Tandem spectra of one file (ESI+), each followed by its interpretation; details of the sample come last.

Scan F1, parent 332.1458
316.0812   8 / 315.1248   26 <C18H19O5+ loss of NH3> / 295.1517   5 / 259.2391   14 / 251.1559   11 / 152.9990   9 / 149.0592   100 <C9H9O2+ loss of C9H13NO3> / 149.0188   15 / 89.0649   14
-> Composition C18H22NO5+; not identified further. A better scan would help confirm this. (p = 0.94). Elutes at 550 s.

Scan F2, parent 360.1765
358.2970   3 / 358.2419   5 / 344.1661   5 / 261.1165   8 / 197.8944   2 / 190.8998   11 / 182.1553   5 <C11H20NO+ loss of C9H6O4> / 165.0665   7 / 164.0791   19 / 163.0753   100 <C10H11O2+ loss of C10H15NO3> / 163.0479   10
-> Tentatively Di(propylene glycol) dibenzoate, CC(COCC(C)OC(=O)c1ccccc1)OC(=O)c1ccccc1 or a related isomer (C20H22O5, [M+NH4]+). A better scan would help confirm this. (p = 0.60). Elutes at 559 s.
Structure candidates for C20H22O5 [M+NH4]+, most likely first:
  Di(propylene glycol) dibenzoate, CC(COCC(C)OC(=O)c1ccccc1)OC(=O)c1ccccc1: 26%
  2-(2-benzoyloxypropoxy)propyl benzoate, CC(COC(=O)c1ccccc1)OCC(C)OC(=O)c1ccccc1: 9%
  2-(1-benzoyloxypropan-2-yloxy)propyl benzoate, CC(COC(=O)c1ccccc1)OC(C)COC(=O)c1ccccc1: 8%
  3-(3-benzoyloxypropoxy)propyl benzoate, O=C(OCCCOCCCOC(=O)c1ccccc1)c1ccccc1: 6%
  not listed: 51%

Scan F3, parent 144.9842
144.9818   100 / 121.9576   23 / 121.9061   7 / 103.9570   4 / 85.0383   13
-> Likely inorganic or metal-containing ion. (p = 0.80). Elutes at 555 s.

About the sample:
Mass spectrometer: maXis
Run type: blank
Method: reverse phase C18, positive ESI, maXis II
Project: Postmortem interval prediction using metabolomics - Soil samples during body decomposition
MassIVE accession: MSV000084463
